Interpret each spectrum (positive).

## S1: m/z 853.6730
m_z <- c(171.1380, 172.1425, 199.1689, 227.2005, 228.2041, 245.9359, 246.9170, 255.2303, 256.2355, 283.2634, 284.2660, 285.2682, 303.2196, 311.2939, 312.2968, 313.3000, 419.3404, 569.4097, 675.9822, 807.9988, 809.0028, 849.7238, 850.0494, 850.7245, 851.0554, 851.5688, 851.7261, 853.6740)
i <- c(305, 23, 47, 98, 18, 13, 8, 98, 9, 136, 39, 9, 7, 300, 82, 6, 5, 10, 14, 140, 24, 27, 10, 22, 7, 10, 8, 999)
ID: Tentatively CCCCCCCCCCCCCCCCCC(=O)OCCOCCOCCOCCOCCOCCOCCOC(=O)CCCCCCCCCCCCCCC or a related isomer (C48H94O10, [M+Na]+). Another ion of the same compound would help confirm this. (p = 0.64). Eluted at 7.8 min.
Peaks: 171.1380: C10H19O2+ | 199.1689: C12H23O2+ | 227.2005: C14H27O2+ | 255.2303: C16H31O2+ | 283.2634: C18H35O2+ | 311.2939: C20H39O2+ | 853.6740: C48H94NaO10+ (precursor)

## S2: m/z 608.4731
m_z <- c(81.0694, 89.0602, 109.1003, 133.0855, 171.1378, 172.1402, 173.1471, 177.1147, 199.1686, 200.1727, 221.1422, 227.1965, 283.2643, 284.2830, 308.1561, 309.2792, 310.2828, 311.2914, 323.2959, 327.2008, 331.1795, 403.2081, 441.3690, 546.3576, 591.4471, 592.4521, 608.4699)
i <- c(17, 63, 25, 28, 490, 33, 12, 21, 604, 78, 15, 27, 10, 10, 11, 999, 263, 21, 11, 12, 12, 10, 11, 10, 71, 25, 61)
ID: Tentative composition C32H66NO9+. Another ion of the same compound would help confirm this. (p = 0.87). Eluted at 6.0 min.
Peaks: 171.1378: C10H19O2+ | 199.1686: C12H23O2+ | 309.2792: C20H37O2+ | 591.4471: C32H63O9+ | 608.4699: C32H66NO9+ (precursor)

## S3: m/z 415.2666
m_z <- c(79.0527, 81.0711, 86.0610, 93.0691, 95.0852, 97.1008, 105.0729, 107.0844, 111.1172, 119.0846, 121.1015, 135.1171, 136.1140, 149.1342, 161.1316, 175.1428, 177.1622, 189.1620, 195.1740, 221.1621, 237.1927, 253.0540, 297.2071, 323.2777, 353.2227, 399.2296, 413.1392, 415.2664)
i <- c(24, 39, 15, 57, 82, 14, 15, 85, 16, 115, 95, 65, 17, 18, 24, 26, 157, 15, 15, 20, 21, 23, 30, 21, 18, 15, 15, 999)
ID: Small ions: 161.1316 C12H17+, 135.1171 C10H15+, 121.1015 C9H13+, 119.0846 C9H11+, 111.1172 C8H15+, 97.1008 C7H13+, 95.0852 C7H11+, 93.0691 C7H9+. No formula scored well. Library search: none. Eluted at 4.0 min.

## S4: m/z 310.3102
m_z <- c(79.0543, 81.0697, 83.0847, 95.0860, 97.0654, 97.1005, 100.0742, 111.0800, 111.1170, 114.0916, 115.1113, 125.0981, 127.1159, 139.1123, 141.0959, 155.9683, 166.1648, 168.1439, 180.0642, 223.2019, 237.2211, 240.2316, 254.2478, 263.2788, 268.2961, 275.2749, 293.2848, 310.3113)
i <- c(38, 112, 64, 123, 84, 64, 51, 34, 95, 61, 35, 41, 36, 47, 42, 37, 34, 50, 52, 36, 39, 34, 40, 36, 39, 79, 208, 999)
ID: Tentatively the lipid FA 20:1 amide (C20H39NO, [M+H]+). (p = 0.65). Eluted at 6.8 min.
Peaks: 79.0543: C6H7+ | 81.0697: C6H9+ | 83.0847: C6H11+ | 95.0860: C7H11+ | 97.0654: C6H9O+ | 97.1005: C7H13+ | 111.0800: C7H11O+ | 111.1170: C8H15+ | 114.0916: C6H12NO+ | 115.1113: C7H15O+ | 139.1123: C9H15O+ | 237.2211: C16H29O+ | 240.2316: C15H30NO+ | 254.2478: C16H32NO+ | 293.2848: C20H37O+ | 310.3113: C20H40NO+ (precursor)

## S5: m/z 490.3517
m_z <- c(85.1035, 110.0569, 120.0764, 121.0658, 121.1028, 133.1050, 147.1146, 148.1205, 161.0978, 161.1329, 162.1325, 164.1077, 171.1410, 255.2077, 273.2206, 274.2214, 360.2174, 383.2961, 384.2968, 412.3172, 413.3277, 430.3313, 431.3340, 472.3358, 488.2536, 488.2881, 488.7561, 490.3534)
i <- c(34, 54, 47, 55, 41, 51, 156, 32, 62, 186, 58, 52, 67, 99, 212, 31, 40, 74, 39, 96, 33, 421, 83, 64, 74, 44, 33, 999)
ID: Likely formula C29H47NO5 ([M+H]+, ion C29H48NO5+). A better scan would help confirm this. (p = 0.79). Eluted at 3.2 min.
Peaks: 161.1329: C12H17+ | 164.1077: C10H14NO+ | 273.2206: C19H29O+ | 360.2174: C21H30NO4+ | 383.2961: C26H39O2+ | 430.3313: C27H44NO3+ | 490.3534: C29H48NO5+ (precursor)
Chance of each structure for C29H47NO5 [M+H]+: 0.11 CC(=O)OC1CC(CO)CNC12OC1CC3C4CCC5CC(O)CCC5(C)C4CCC3(C)C1C2C (in silico) | 0.89 something else

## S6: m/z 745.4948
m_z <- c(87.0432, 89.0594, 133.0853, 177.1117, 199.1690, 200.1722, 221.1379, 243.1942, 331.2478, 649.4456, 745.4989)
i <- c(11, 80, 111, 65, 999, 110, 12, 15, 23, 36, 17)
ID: [M+H]+ of C36H72O15; best candidate, uncertain: CCCCCCCCCC(=O)OCCOCCOCCOCCOCCOCCOCCOCCOCCOCCOCCOCCOCCO. Class: Fatty Acyls. (p = 0.53). Eluted at 3.8 min.
Peaks: 89.0594: C4H9O2+ | 133.0853: C6H13O3+ | 177.1117: C8H17O4+ | 199.1690: C12H23O2+ | 745.4989: C36H73O15+ (precursor)
Chance of each structure for C36H72O15 [M+H]+: 0.53 CCCCCCCCCC(=O)OCCOCCOCCOCCOCCOCCOCCOCCOCCOCCOCCOCCOCCO | 0.47 something else

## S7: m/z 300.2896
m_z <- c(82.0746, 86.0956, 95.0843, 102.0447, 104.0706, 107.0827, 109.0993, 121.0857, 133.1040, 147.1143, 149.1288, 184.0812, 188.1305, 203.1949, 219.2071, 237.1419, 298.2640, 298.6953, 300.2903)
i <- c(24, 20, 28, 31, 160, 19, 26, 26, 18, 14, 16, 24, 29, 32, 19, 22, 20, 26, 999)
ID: Likely formula C18H37NO2 ([M+H]+, ion C18H38NO2+). Eluted at 4.3 min.

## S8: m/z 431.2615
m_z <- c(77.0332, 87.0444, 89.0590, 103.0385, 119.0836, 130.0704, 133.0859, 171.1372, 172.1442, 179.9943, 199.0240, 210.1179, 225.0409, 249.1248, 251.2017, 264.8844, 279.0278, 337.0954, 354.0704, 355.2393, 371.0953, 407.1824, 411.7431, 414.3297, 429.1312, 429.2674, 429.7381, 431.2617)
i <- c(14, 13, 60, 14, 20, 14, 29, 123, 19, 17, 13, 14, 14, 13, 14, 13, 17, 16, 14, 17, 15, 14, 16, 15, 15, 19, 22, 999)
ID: Small ions: 103.0385 C4H7O3+, 89.0590 C4H9O2+, 87.0444 C4H7O2+. No formula scored well. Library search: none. Eluted at 3.4 min.

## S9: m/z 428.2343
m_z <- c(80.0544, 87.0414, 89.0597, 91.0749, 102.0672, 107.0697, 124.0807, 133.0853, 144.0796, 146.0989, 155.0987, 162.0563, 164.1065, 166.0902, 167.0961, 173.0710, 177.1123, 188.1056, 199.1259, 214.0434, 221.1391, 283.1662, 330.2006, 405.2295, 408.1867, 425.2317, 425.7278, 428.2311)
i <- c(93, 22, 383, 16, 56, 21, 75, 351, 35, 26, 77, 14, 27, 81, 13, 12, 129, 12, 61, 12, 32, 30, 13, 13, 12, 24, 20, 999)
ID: Small ions: 107.0697 C4H11O3+, 89.0597 C4H9O2+. No formula scored well. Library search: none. Eluted at 2.5 min.

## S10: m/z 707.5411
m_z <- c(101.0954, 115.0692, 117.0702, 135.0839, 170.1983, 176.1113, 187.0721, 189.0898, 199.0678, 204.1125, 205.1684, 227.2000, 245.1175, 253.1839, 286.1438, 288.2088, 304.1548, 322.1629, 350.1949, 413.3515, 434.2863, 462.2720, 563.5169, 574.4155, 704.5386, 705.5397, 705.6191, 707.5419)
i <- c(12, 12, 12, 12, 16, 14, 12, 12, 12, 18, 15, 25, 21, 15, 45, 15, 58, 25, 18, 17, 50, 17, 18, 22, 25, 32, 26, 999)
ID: Small ions: 117.0702 C9H9+. No formula scored well. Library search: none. Eluted at 9.0 min.

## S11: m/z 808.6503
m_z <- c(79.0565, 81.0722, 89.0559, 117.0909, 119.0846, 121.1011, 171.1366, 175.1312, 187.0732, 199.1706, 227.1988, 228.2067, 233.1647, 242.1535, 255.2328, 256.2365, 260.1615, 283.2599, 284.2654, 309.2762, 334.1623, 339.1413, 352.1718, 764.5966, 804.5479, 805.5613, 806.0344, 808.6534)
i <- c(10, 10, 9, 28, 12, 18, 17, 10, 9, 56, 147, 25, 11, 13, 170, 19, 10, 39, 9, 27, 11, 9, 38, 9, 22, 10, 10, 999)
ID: Small ions: 121.1011 C9H13+, 119.0846 C9H11+. No formula scored well. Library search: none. Eluted at 8.0 min.

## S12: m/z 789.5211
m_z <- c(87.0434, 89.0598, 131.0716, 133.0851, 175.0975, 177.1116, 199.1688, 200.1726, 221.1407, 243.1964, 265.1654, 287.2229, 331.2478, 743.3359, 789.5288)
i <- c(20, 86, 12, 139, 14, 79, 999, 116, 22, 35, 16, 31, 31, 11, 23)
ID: Tentative composition C38H77O16+. Class: Fatty Acyls. (p = 0.89). Eluted at 3.8 min.
Peaks: 89.0598: C4H9O2+ | 133.0851: C6H13O3+ | 177.1116: C8H17O4+ | 199.1688: C12H23O2+

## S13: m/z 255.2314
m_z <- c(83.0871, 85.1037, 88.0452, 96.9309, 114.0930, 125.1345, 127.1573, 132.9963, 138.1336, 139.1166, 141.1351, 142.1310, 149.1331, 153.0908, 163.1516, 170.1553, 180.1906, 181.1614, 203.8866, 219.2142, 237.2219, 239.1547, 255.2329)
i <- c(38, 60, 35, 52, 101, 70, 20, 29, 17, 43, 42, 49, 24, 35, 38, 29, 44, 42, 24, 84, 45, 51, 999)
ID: Likely formula C16H30O2 ([M+H]+, ion C16H31O2+). Eluted at 5.2 min.

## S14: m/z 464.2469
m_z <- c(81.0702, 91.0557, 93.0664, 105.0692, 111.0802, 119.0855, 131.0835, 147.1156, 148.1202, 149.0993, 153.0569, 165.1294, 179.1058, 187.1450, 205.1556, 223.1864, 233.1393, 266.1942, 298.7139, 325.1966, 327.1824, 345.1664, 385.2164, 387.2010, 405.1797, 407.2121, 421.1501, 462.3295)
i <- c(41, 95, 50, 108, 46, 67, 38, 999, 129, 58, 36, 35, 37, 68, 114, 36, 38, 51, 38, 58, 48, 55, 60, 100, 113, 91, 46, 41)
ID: Likely formula C21H34O10 ([M+NH4]+, ion C21H38NO10+). A better scan would help confirm this. (p = 0.85). Eluted at 3.3 min.
Peaks: 81.0702: C6H9+ | 105.0692: C8H9+ | 111.0802: C7H11O+ | 119.0855: C9H11+ | 147.1156: C11H15+ | 266.1942: C12H28NO5+ | 387.2010: C19H31O8+

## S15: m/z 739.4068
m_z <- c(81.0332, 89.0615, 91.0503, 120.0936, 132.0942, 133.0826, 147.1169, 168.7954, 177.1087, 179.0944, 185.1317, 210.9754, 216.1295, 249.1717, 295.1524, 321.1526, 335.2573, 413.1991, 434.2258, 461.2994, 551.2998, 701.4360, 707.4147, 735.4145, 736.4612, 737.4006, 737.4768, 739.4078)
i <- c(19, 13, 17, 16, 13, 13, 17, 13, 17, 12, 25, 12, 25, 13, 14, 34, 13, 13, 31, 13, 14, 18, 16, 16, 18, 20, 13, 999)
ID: Composition C33H64NaO16+; not identified further. Another ion of the same compound would help confirm this. Eluted at 2.9 min.

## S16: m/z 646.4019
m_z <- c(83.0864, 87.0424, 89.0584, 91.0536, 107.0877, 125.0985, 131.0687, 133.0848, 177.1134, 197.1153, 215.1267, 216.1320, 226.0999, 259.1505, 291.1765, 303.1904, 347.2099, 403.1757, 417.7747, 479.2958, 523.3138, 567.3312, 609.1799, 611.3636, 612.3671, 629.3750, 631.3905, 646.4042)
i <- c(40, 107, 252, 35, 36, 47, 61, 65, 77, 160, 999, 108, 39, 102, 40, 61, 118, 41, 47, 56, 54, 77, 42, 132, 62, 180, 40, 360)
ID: Likely formula C29H56O14 ([M+NH4]+, ion C29H60NO14+). A better scan would help confirm this. (p = 0.92). Eluted at 2.8 min.
Peaks: 83.0864: C6H11+ | 133.0848: C6H13O3+ | 215.1267: C11H19O4+ | 347.2099: C20H29NO4+• | 611.3636: C29H55O13+ | 629.3750: C29H57O14+ | 646.4042: C29H60NO14+ (precursor)
Chance of each structure for C29H56O14 [M+NH4]+: 0.14 O=C(O)CCCCCCCC(=O)OCCOCCOCCOCCOCCOCCOCCOCCOCCOCCO (in silico) | 0.86 something else

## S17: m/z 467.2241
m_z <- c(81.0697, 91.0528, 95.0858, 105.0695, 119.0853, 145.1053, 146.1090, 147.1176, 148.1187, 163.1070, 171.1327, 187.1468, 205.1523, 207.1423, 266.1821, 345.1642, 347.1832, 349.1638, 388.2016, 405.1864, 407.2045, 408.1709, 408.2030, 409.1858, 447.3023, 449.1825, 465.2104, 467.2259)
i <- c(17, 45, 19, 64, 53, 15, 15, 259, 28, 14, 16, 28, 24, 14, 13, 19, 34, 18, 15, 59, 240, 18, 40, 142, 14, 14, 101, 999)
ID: Likely formula C22H36O9 ([M+Na]+, ion C22H36NaO9+). A better scan would help confirm this. (p = 0.77). Eluted at 3.3 min.
Peaks: 81.0697: C6H9+ | 95.0858: C7H11+ | 105.0695: C8H9+ | 119.0853: C9H11+ | 147.1176: C11H15+ | 187.1468: C14H19+ | 405.1864: C20H30NaO7+ | 407.2045: C20H32NaO7+ | 467.2259: C22H36NaO9+ (precursor)

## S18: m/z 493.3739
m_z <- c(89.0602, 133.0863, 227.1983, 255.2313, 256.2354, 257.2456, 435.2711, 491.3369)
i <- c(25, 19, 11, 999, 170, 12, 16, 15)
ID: Tentatively CCCCCCCCCCCCCC(=O)OCCOCCOCCOCCOCCOCCO or a related isomer (C26H52O8, [M+H]+). Class: Fatty Acyls. (p = 0.68). Eluted at 5.3 min.
Peaks: 255.2313: C16H31O2+
Chance of each structure for C26H52O8 [M+H]+: 0.68 CCCCCCCCCCCCCC(=O)OCCOCCOCCOCCOCCOCCO | 0.32 something else

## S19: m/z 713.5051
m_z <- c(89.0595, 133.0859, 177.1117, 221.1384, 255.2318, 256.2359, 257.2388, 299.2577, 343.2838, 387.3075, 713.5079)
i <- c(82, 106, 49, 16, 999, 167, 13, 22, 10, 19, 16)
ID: Tentatively CCCCCCCCCCCCCC(=O)OCCOCCOCCOCCOCCOCCOCCOCCOCCOCCOCCO or a related isomer (C36H72O13, [M+H]+). (p = 0.62). Eluted at 5.0 min.
Peaks: 89.0595: C4H9O2+ | 133.0859: C6H13O3+ | 177.1117: C8H17O4+ | 255.2318: C16H31O2+ | 713.5079: C36H73O13+ (precursor)
Chance of each structure for C36H72O13 [M+H]+: 0.62 CCCCCCCCCCCCCC(=O)OCCOCCOCCOCCOCCOCCOCCOCCOCCOCCOCCO | 0.38 something else

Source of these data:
Organism: Homo sapiens
Mass spectrometer: maXis
Material: feces (swab extract)
Extract: 90% ethanol
Dataset: AMG 500 09202016
Keywords: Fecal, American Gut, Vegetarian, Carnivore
